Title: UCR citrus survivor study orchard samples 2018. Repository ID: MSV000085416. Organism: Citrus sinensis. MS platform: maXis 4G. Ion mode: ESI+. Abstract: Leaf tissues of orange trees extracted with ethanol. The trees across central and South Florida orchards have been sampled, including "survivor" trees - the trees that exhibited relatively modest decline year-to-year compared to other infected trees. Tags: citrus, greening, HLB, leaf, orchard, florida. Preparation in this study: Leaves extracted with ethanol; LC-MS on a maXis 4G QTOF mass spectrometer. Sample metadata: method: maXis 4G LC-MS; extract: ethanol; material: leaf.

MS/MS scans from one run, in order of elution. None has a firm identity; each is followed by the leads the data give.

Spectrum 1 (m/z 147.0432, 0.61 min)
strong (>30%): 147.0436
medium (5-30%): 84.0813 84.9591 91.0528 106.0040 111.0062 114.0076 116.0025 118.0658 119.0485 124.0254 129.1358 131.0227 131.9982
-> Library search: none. No formula scored well. Precursor loses CO to 119.0485.

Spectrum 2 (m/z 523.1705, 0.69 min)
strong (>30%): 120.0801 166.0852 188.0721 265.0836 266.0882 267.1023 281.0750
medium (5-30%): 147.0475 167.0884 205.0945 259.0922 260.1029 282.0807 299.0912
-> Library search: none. Candidate ion formulas, none certain: C22H32N2NaO9S+ (94% of fragment height). Fragments with one fitting formula: 120.0801 C8H10N+. Possible markers: 120.0801 (phenylalanine immonium).

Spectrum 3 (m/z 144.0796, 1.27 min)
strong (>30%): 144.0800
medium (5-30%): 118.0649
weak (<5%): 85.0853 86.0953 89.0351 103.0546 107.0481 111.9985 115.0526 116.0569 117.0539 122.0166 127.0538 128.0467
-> Composition C10H10N+; not identified further. This scan alone may not settle the call.

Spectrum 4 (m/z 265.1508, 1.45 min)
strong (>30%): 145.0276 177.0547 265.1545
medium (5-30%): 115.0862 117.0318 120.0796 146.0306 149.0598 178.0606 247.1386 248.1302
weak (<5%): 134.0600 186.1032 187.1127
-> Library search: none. No formula scored well. Fragments with one fitting formula: 115.0862 C5H11N2O+.

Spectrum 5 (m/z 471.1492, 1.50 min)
strong (>30%): 163.0384 [C9H7O3+] 325.0920
medium (5-30%): 85.0269 164.0420 326.0943
weak (<5%): 111.0437 119.0490 129.0544 147.0632 229.0856
-> Tentative composition C21H27O12+. This scan alone may not settle the call. Estimated probability 0.79.
Ranked candidates for C21H26O12 [M+H]+: CC1OC(OCC2OC(Oc3ccc4ccc(=O)oc4c3)C(O)C(O)C2O)C(O)C(O)C1O (0.10); CC1OC(OC2C(Oc3ccc4ccc(=O)oc4c3)OC(CO)C(O)C2O)C(O)C(O)C1O (0.05); other (0.85)

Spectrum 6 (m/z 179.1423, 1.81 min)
strong (>30%): 105.0689 [C8H9+] 119.0852 [C9H11+] 121.0999 [C9H13+] 161.1318 [C12H17+] 179.1431 [C12H19O+ precursor]
medium (5-30%): 79.0537 [C6H7+] 81.0691 [C6H9+] 93.0689 [C7H9+] 95.0838 133.1033 135.1160 [C10H15+] 162.1387
weak (<5%): 91.0533 [C7H7+] 97.0611
-> C12H19O+; most likely C12H18O as [M+H]+. No structure assigned. Estimated probability 0.79.

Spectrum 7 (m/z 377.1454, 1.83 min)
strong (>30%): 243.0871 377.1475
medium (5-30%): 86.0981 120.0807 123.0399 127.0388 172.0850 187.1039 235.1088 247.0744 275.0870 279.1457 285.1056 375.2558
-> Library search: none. No formula scored well. Fragments with one fitting formula: 127.0388 C6H7O3+, 120.0807 C8H10N+. Possible markers: 120.0807 (phenylalanine immonium).

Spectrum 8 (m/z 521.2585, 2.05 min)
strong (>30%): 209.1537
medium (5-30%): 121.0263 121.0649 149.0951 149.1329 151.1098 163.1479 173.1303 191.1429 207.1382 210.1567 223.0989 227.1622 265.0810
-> Composition C24H41O12+; not identified further. This scan alone may not settle the call.
